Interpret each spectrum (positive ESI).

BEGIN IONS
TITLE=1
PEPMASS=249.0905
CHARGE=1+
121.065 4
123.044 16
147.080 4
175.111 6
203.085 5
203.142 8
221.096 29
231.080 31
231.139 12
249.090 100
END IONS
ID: Ion formula C17H13O2+; adduct and structure open. This scan alone may not settle the call. (p = 0.95). Observed at 3.3 min.
Peaks: 249.090 C17H13O2+ precursor | 231.080 C17H11O+ (loss of H2O) | 221.096 C16H13O+ (loss of CO) | 203.085 C16H11+ (loss of CH2O2) | 123.044 C7H7O2+

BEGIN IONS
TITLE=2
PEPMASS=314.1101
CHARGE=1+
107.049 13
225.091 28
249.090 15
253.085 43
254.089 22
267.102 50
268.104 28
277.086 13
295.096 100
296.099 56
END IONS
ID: Ion formula probably C18H17O5+. What was isolated is the M+1 isotope of that ion. (p = 0.89). Observed at 3.5 min.

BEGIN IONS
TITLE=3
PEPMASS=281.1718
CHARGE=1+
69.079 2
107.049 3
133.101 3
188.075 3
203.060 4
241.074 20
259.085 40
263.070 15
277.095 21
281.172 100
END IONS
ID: Formula: undetermined. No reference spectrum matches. Observed at 3.7 min.

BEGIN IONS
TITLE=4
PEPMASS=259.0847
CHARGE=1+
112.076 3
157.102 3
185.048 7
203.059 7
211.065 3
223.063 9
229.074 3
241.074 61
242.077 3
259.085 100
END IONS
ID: Likely metal adduct ion. (p = 0.90). Observed at 3.7 min.

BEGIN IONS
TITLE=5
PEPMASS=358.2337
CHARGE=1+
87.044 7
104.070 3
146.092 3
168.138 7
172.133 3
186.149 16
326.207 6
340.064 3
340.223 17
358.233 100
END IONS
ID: Ion formula probably C17H32N3O5+. This scan alone may not settle the call. (p = 0.79). Observed at 3.4 min.
Peaks: 358.233 C17H32N3O5+ precursor | 340.223 C17H30N3O4+ (loss of H2O) | 326.207 C16H28N3O4+ (loss of CH4O) | 186.149 C10H20NO2+ | 172.133 C9H18NO2+ | 168.138 C10H18NO+ | 146.092 C5H12N3O2+ | 104.070 C4H10NO2+ | 87.044 C4H7O2+

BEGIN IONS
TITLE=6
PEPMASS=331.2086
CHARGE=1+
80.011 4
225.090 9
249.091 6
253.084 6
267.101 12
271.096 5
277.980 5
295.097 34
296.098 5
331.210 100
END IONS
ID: Formula: undetermined. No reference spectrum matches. Observed at 3.4 min.

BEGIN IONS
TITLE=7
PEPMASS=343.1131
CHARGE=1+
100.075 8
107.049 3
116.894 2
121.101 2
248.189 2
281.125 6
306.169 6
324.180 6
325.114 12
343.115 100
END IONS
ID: Small ions: 121.101 C9H13+, 107.049 C7H7O+, 100.075 C5H10NO+. Formula: undetermined. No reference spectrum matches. Observed at 3.3 min.

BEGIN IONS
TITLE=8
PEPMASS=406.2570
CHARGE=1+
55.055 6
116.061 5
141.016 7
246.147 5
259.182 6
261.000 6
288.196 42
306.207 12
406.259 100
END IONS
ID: Ion formula C23H36NO5+; adduct and structure open. This scan alone may not settle the call. (p = 0.93). Observed at 3.4 min.
Peaks: 406.259 C23H36NO5+ precursor | 288.196 C18H26NO2+ | 116.061 C9H8+• | 55.055 C4H7+

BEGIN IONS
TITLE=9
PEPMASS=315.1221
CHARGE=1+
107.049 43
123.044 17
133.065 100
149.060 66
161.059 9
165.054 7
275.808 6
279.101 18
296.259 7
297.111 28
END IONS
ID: Tentatively 6-Hydroxyenterolactone, O=C1OCC(Cc2cccc(O)c2)C1Cc1cc(O)ccc1O or a related isomer (C18H18O5, [M+H]+). Likely class: Furanoid lignans. (p = 0.52). Observed at 3.5 min.
Peaks: 297.111 C18H17O4+ (loss of H2O) | 279.101 C18H15O3+ (loss of 2 H2O) | 165.054 C9H9O3+ | 161.059 C10H9O2+ | 149.060 C9H9O2+ | 133.065 C9H9O+ | 123.044 C7H7O2+ | 107.049 C7H7O+
Ranked candidates for C18H18O5 [M+H]+: 5-Hydroxyenterolactone, O=C1OCC(Cc2cccc(O)c2)C1Cc1cc(O)cc(O)c1: 0.26 | 4'-Hydroxyenterolactone, O=C1OCC(Cc2ccc(O)c(O)c2)C1Cc1cccc(O)c1: 0.10 | 4-Hydroxyenterolactone, O=C1OCC(Cc2cccc(O)c2)C1Cc1ccc(O)c(O)c1: 0.08 | 6'-Hydroxyenterolactone, O=C1OCC(Cc2cc(O)ccc2O)C1Cc1cccc(O)c1: 0.04 | 6-Hydroxyenterolactone, O=C1OCC(Cc2cccc(O)c2)C1Cc1cc(O)ccc1O: 0.04 | something else: 0.48

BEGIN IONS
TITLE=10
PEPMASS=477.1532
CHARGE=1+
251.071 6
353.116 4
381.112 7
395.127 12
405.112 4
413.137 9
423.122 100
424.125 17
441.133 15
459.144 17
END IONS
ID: Likely formula C27H24O8 ([M+H]+, ion C27H25O8+). (p = 0.90). Observed at 3.6 min.
Peaks: 459.144 C27H23O7+ (loss of H2O) | 441.133 C27H21O6+ (loss of 2 H2O) | 423.122 C27H19O5+ (loss of 3 H2O) | 413.137 C26H21O5+ (loss of CH2O2 + H2O) | 395.127 C26H19O4+ (loss of CH6O4) | 381.112 C25H17O4+ (loss of C2H8O4) | 353.116 C24H17O3+ | 251.071 C16H11O3+

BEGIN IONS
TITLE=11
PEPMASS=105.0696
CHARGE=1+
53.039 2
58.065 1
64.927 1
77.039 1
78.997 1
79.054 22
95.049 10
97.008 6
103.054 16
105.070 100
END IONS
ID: Ion formula C8H9+; adduct and structure open. Observed at 3.6 min.

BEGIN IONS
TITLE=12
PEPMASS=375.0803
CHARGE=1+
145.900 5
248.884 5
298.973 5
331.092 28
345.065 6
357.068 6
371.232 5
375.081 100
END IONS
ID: Neutral losses: CO2 to 331.092. Formula: undetermined. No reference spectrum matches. Observed at 3.4 min.

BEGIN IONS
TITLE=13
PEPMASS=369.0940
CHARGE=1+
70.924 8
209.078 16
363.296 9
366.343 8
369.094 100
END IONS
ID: Ion formula probably C18H18NaO7+. This scan alone may not settle the call. Observed at 3.3 min.

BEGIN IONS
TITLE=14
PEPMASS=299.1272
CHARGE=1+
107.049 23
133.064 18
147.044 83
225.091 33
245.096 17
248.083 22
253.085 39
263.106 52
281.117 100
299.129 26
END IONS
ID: Likely Enterolactone, O=C1OCC(Cc2cccc(O)c2)C1Cc1cccc(O)c1 (C18H18O4, [M+H]+). (p = 0.73). Observed at 3.4 min.
Peaks: 299.129 C18H19O4+ precursor | 281.117 C18H17O3+ (loss of H2O) | 263.106 C18H15O2+ (loss of 2 H2O) | 253.085 C16H13O3+ (loss of C2H6O) | 248.083 C17H12O2+• | 245.096 C18H13O+ (loss of 3 H2O) | 225.091 C15H13O2+ (loss of C3H6O2) | 147.044 C9H7O2+ | 133.064 C9H9O+ | 107.049 C7H7O+ (*Cc1cccc(O)c1)
Ranked candidates for C18H18O4 [M+H]+: Enterolactone, O=C1OCC(Cc2cccc(O)c2)C1Cc1cccc(O)c1: 0.73 | something else: 0.27

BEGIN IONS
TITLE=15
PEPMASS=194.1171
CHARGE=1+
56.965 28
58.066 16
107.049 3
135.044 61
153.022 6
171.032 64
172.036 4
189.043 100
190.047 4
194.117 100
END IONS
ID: Ion formula C11H16NO2+; adduct and structure open. Much of the strong signal is not assigned to this ion. Observed at 3.7 min.

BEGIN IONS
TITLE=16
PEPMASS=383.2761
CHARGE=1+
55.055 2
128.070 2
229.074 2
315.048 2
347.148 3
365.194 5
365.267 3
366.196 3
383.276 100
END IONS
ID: Ion formula probably C20H40NaO5+. This scan alone may not settle the call. Observed at 3.7 min.

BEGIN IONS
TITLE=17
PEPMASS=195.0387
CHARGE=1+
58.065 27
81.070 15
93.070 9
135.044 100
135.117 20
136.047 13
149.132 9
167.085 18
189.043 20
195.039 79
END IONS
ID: Formula: undetermined. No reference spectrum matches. Observed at 3.6 min.

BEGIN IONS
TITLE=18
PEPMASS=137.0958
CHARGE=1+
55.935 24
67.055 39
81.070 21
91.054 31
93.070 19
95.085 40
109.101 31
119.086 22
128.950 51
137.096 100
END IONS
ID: Ion formula C9H13O+; adduct and structure open. (p = 1.00). Observed at 3.4 min.
Peaks: 137.096 C9H13O+ precursor | 119.086 C9H11+ (loss of H2O) | 109.101 C8H13+ (loss of CO) | 95.085 C7H11+ (loss of C2H2O) | 93.070 C7H9+ (loss of C2H4O) | 91.054 C7H7+ (loss of C2H6O) | 81.070 C6H9+ (loss of C3H4O) | 67.055 C5H7+ (loss of C4H6O)

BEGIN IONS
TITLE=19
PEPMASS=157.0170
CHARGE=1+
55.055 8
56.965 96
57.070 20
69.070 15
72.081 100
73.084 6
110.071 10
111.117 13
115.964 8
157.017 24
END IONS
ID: Likely inorganic or metal-containing ion. This scan alone may not settle the call. (p = 0.78). Observed at 3.2 min.

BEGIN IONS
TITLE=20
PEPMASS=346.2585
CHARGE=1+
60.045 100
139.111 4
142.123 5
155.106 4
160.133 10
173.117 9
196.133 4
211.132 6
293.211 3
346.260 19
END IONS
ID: Ion formula probably C18H36NO5+. This scan alone may not settle the call. (p = 0.75). Observed at 3.8 min.
Peaks: 346.260 C18H36NO5+ precursor | 173.117 C9H17O3+ | 160.133 C8H18NO2+ | 155.106 C9H15O2+ | 142.123 C8H16NO+ | 60.045 C2H6NO+

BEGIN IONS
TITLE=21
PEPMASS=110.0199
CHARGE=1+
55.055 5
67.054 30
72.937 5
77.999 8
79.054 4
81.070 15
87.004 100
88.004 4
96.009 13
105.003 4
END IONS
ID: Formula: undetermined. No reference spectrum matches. Observed at 3.5 min.

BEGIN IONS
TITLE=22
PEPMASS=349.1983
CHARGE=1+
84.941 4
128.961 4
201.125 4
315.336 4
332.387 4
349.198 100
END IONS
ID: Ion formula C18H30NaO5+; adduct and structure open. This ion alone may not settle the call. Observed at 3.8 min.

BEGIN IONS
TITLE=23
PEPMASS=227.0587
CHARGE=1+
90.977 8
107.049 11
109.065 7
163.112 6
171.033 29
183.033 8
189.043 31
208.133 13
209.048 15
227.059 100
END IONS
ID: Likely metal adduct ion. This scan alone may not settle the call. (p = 0.95). Observed at 3.2 min.

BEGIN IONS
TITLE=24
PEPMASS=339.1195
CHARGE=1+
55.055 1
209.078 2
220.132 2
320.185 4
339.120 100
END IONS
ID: Ion formula probably C18H20NaO5+. This scan alone may not settle the call. Observed at 3.2 min.

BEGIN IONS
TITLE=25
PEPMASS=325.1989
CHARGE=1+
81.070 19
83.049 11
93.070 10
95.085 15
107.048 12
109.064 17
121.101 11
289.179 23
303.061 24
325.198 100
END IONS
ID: Small ions: 121.101 C9H13+, 109.064 C7H9O+, 95.085 C7H11+, 93.070 C7H9+, 83.049 C5H7O+, 81.070 C6H9+. Formula: undetermined. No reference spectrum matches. Observed at 3.6 min.

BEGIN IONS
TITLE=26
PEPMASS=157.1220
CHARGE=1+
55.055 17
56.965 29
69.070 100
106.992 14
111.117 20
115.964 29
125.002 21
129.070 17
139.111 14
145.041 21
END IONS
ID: Likely formula C9H16O2 ([M+H]+, ion C9H17O2+). Observed at 3.6 min.

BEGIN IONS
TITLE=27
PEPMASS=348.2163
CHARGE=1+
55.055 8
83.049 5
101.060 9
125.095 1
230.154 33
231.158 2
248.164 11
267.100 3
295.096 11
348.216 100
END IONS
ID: Ion formula probably C20H30NO4+. (p = 0.89). Observed at 3.5 min.
Peaks: 348.216 C20H30NO4+ precursor | 248.164 C15H22NO2+ | 230.154 C15H20NO+ | 101.060 C5H9O2+ | 83.049 C5H7O+ | 55.055 C4H7+
Ranked candidates for C20H30NO4 [M]+: O=C(O)CCCCCCCC=Cc1cccc[n+]1CCCCC(=O)O (in silico): 0.13 | O=C(O)CCCCCCCC=Cc1ccc[n+](CCCCC(=O)O)c1 (in silico): 0.04 | something else: 0.83

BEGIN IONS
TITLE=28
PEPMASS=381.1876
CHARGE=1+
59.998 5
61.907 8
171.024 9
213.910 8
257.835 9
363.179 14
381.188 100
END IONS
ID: Ion formula probably C18H30NaO7+. This scan alone may not settle the call. Observed at 3.7 min.

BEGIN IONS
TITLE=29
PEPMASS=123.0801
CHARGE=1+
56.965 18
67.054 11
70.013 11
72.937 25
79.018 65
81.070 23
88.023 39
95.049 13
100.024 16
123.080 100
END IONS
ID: Likely formula C8H10O ([M+H]+, ion C8H11O+). Observed at 3.5 min.

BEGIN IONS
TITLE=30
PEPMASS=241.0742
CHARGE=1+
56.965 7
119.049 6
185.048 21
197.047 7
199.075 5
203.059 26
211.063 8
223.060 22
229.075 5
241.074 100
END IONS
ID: Neutral losses: CH2O to 211.063. Small ions: 119.049 C8H7O+. Formula: undetermined. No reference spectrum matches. Observed at 3.7 min.

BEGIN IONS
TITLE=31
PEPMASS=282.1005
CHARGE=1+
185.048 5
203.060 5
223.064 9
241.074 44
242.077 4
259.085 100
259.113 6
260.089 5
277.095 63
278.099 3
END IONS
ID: Likely metal adduct ion. (p = 0.75). Observed at 3.7 min.

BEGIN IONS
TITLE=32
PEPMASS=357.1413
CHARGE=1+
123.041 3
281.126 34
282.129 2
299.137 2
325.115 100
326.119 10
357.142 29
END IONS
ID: Likely formula C17H22N2O5 ([M+Na]+, ion C17H22N2NaO5+). Likely class: Carboxylic acids and derivatives. (p = 0.80). Observed at 3.6 min.
Peaks: 357.142 C17H22N2NaO5+ precursor | 325.115 C16H18N2NaO4+ (loss of CH4O) | 281.126 C15H18N2NaO2+ (loss of C2H4O3)

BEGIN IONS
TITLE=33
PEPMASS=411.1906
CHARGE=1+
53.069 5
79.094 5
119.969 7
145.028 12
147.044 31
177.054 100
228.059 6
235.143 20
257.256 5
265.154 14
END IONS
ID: Likely COc1cc(C=CC(=O)NCCCCNC(=O)C=Cc2ccc(O)cc2)ccc1O (C23H26N2O5, [M+H]+). Likely class: Cinnamic acids and derivatives. (p = 0.71). Observed at 3.6 min.
Peaks: 265.154 C14H21N2O3+ | 235.143 C13H19N2O2+ (*NCCCCNC(=O)C=Cc1ccc(O)cc1) | 177.054 C10H9O3+ feruloyl acylium | 147.044 C9H7O2+ coumaroyl acylium | 145.028 C9H5O2+
Ranked candidates for C23H26N2O5 [M+H]+: COc1cc(C=CC(=O)NCCCCNC(=O)C=Cc2ccc(O)cc2)ccc1O: 0.71 | Coumaroyl feruloylputrescine, COc1cc(C=CC(=O)N(CCCCN)C(=O)C=Cc2ccc(O)cc2)ccc1O: 0.04 | something else: 0.25

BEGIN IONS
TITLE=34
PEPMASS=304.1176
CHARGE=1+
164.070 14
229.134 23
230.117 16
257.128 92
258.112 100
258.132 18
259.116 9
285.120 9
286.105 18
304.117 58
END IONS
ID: Neutral losses: CH2O2 to 258.112, C2H2O3 to 230.117. Formula: undetermined. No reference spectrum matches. Observed at 3.3 min.

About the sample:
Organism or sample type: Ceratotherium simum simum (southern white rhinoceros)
Instrument: Q Exactive
Sample metadata: latitude and longitude as deposited: 32.88 N, 117.23 W; health: healthy; setting: zoo; material: feces; extract: methanol-water (1:1); sex: female; method: C18 reverse phase, positive ESI, Q Exactive
Dataset: SD Zoo - Rhino fecal samples 2019
